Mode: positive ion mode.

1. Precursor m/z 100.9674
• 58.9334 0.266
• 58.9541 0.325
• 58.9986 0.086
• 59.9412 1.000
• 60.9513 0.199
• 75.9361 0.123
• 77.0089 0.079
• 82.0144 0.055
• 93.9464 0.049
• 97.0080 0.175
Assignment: Reads as inorganic or metal-containing ion. Estimated probability 0.80. RT = 0.3 min

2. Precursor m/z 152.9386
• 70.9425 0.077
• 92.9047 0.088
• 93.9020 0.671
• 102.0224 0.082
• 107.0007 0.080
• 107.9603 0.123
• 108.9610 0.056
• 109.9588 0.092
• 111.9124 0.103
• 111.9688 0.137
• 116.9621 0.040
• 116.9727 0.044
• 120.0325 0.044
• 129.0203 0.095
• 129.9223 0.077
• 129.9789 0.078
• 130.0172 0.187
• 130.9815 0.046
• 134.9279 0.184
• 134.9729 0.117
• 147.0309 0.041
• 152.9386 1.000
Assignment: Reads as inorganic or metal-containing ion. Estimated probability 0.80. RT = 0.3 min

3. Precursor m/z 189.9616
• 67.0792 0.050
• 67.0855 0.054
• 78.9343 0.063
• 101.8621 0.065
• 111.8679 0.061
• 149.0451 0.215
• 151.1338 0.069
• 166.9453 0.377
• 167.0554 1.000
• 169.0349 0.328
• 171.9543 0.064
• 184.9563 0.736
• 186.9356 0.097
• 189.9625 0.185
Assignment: Reads as inorganic or metal-containing ion. Estimated probability 0.80. RT = 0.4 min

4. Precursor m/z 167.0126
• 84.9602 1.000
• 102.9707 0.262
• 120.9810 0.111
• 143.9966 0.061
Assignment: Reads as inorganic or metal-containing ion. Estimated probability 0.80. RT = 2.6 min

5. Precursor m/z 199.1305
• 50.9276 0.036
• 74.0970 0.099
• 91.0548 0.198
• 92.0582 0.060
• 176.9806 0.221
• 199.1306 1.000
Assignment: No formula scored well. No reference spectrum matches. RT = 2.8 min

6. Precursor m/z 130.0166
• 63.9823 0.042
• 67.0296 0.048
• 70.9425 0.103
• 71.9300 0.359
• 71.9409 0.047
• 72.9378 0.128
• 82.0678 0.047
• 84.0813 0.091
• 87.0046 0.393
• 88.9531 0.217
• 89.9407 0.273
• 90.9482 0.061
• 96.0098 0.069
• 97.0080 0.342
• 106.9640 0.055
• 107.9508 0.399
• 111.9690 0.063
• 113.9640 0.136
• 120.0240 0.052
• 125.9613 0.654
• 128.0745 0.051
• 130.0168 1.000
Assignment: Reads as inorganic or metal-containing ion. Estimated probability 0.80. RT = 2.9 min

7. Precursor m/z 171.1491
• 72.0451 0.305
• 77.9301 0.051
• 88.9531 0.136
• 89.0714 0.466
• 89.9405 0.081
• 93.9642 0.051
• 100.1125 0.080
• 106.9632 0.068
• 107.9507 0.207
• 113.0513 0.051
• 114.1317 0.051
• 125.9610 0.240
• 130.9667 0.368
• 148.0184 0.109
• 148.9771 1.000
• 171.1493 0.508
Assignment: Ion formula probably C9H19N2O+. Some main peaks are unassigned, so the spectrum may be mixed. RT = 3.4 min

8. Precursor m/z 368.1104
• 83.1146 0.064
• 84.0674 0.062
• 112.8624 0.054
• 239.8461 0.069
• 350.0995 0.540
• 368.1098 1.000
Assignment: Losses from the precursor: H2O to 350.0995. Tentative formulas, best first: C18H19NNaO6+ (score 0.59, explains 42%). The first would be C18H19NO6 as [M+Na]+. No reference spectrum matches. RT = 3.7 min

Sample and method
MS platform: Q Exactive
Sample: material: standard mix of sulfamethazine, sulfamethizole, sulfachloropyridazine, amitriptyline, coumarin 314; method: C18 reverse phase, positive mode, Q Exactive; run type: standard
Dataset: ONR Primary - Stool and Plasma
